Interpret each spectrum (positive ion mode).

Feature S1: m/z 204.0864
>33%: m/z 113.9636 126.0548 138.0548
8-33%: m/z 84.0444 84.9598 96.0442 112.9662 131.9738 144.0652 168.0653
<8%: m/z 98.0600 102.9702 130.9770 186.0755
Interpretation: [M+H-H2O]+ of C8H15NO6; best candidate, uncertain: N-acetylglucosamine, CC(=O)NC1C(O)OC(CO)C(O)C1O. Class: Organooxygen compounds. RT 721 s.
Possible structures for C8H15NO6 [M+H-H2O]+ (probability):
  0.65 N-acetylglucosamine, CC(=O)NC1C(O)OC(CO)C(O)C1O
  0.05 N-Acetyl-D-Mannosamine, CC(=O)NC(C=O)C(O)C(O)C(O)CO
  0.30 none of these
Peaks:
  84.0444: C4H6NO+
  96.0442: C5H6NO+
  98.0600: C5H8NO+
  126.0548: C6H8NO2+ (loss of C2H6O3)
  138.0548: C7H8NO2+ (loss of CH6O3)
  144.0652: C6H10NO3+ (loss of C2H4O2)
  168.0653: C8H10NO3+ (loss of 2 H2O)
  186.0755: C8H12NO4+ (loss of H2O)

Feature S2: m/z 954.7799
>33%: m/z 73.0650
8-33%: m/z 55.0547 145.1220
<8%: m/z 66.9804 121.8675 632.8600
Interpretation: Fragments with one fitting formula: 145.1220 C8H17O2+, 73.0650 C4H9O+, 55.0547 C4H7+. No confident formula. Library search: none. RT 627 s.

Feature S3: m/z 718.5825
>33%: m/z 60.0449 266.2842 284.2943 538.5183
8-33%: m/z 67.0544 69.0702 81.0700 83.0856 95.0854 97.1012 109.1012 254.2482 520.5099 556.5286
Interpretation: Tentatively the lipid HexCer 34:0;O3 (C40H79NO9, [M+H]+). RT 568 s.
Peaks:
  60.0449: C2H6NO+
  67.0544: C5H7+
  69.0702: C5H9+
  81.0700: C6H9+
  83.0856: C6H11+
  95.0854: C7H11+
  97.1012: C7H13+
  109.1012: C8H13+
  254.2482: C16H32NO+
  266.2842: C18H36N+
  284.2943: C18H38NO+
  520.5099: C34H66NO2+
  538.5183: C34H68NO3+
  556.5286: C34H70NO4+

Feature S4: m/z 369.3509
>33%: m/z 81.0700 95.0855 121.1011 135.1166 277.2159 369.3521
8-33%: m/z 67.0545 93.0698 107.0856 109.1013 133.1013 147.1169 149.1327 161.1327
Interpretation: Ion formula C27H45+; adduct and structure open. Class: Steroids and steroid derivatives. This scan alone may not settle the call. RT 523 s.
Possible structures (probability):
  0.16 Cholestan-3-One, CC(C)CCCC(C)C1CCC2C3CCC4CC(=O)CCC4(C)C3CCC12C as [M+H-H2O]+
  0.06 5-beta-cholestan-3-beta,6-beta-diol, CC(C)CCCC(C)C1CCC2C3CC(O)C4CC(O)CCC4(C)C3CCC12C as [M+H-2H2O]+
  0.06 5beta-cholestane-3alpha,7alpha-diol, CC(C)CCCC(C)C1CCC2C3C(O)CC4CC(O)CCC4(C)C3CCC12C as [M+H-2H2O]+
  0.05 5alpha-Hydroxycholesterol, CC(C)CCCC(C)C1CCC2C3CCC4(O)CC(O)CCC4(C)C3CCC12C as [M+H-2H2O]+
  0.05 CC(C)CCCC(C)C1CCC2C3CCC4CC(O)CC(O)C4(C)C3CCC12C as [M+H-2H2O]+
  0.62 none of these
Peaks:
  67.0545: C5H7+
  81.0700: C6H9+
  93.0698: C7H9+
  95.0855: C7H11+
  107.0856: C8H11+
  109.1013: C8H13+
  133.1013: C10H13+
  135.1166: C10H15+
  147.1169: C11H15+
  149.1327: C11H17+
  161.1327: C12H17+
  369.3521: C27H45+ precursor

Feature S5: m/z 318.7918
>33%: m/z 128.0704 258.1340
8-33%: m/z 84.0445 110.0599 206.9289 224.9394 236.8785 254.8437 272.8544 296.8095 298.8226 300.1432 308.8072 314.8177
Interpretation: Fragments with one fitting formula: 110.0599 C6H8NO+, 84.0445 C4H6NO+. Possible markers: 84.0445 (glutamate or glutamine fragment). No confident formula. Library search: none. RT 724 s.

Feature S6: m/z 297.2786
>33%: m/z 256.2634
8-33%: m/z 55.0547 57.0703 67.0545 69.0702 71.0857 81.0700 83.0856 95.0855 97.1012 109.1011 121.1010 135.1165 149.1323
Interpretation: Ion formula C19H37O2+; adduct and structure open. Class: Fatty Acyls. RT 516 s.
Peaks:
  55.0547: C4H7+
  57.0703: C4H9+
  67.0545: C5H7+
  69.0702: C5H9+
  71.0857: C5H11+
  81.0700: C6H9+
  83.0856: C6H11+
  95.0855: C7H11+
  97.1012: C7H13+
  109.1011: C8H13+
  135.1165: C10H15+
  149.1323: C11H17+

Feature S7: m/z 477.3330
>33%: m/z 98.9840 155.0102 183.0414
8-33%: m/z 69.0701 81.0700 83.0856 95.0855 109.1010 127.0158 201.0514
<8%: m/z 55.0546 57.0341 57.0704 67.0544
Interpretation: Fragments with one fitting formula: 109.1010 C8H13+, 95.0855 C7H11+, 83.0856 C6H11+, 81.0700 C6H9+, 69.0701 C5H9+, 67.0544 C5H7+, 57.0704 C4H9+, 55.0546 C4H7+. Tentative formulas, best first: C25H50O6P+ (score 0.32, explains 79%). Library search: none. RT 551 s.

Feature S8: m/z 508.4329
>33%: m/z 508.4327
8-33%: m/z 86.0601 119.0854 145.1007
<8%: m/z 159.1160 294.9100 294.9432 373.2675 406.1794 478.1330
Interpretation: Fragments with one fitting formula: 145.1007 C11H13+, 119.0854 C9H11+, 86.0601 C4H8NO+. No confident formula. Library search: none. RT 529 s.

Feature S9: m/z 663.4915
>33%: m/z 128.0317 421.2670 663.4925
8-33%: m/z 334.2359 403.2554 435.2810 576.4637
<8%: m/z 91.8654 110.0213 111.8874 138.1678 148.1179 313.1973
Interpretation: [M+Na]+ of C36H68N2O7; a weak lead is CCCCCCCCCCCC(=O)OC(CCCCCCCCCC)CCCCCCCC(=O)NCC(=O)NC(CO)C(=O)O or something close to it. Class: Carboxylic acids and derivatives. Another ion of the same compound would help confirm this. RT 587 s.
Peaks:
  110.0213: C3H5NNaO2+
  128.0317: C3H7NNaO3+
  334.2359: C18H33NNaO3+
  403.2554: C21H36N2NaO4+
  421.2670: C21H38N2NaO5+
  576.4637: C35H62NO5+ (loss of CH6NNaO2)
  663.4925: C36H68N2NaO7+ precursor

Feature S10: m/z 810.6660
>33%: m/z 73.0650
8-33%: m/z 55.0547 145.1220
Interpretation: Fragments with one fitting formula: 145.1220 C8H17O2+, 73.0650 C4H9O+, 55.0547 C4H7+. No confident formula. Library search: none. RT 571 s.

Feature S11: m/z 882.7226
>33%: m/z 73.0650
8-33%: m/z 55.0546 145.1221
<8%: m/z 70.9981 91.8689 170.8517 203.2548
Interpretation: Fragments with one fitting formula: 145.1221 C8H17O2+, 73.0650 C4H9O+, 55.0546 C4H7+. No confident formula. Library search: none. RT 597 s.

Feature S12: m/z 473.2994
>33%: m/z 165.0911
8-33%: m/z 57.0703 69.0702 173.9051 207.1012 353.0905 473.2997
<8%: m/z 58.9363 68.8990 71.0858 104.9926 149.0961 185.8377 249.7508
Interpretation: Tentatively the lipid LPA O-20:1 (C23H47O6P, [M+Na]+). Another ion of the same compound would help confirm this. RT 554 s.
Peaks:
  57.0703: C4H9+
  69.0702: C5H9+
  71.0858: C5H11+
  149.0961: C10H13O+
  165.0911: C10H13O2+
  207.1012: C12H15O3+
  473.2997: C23H47NaO6P+ precursor

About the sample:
Source given for the study: environmental samples
MS platform: Q Exactive
Method: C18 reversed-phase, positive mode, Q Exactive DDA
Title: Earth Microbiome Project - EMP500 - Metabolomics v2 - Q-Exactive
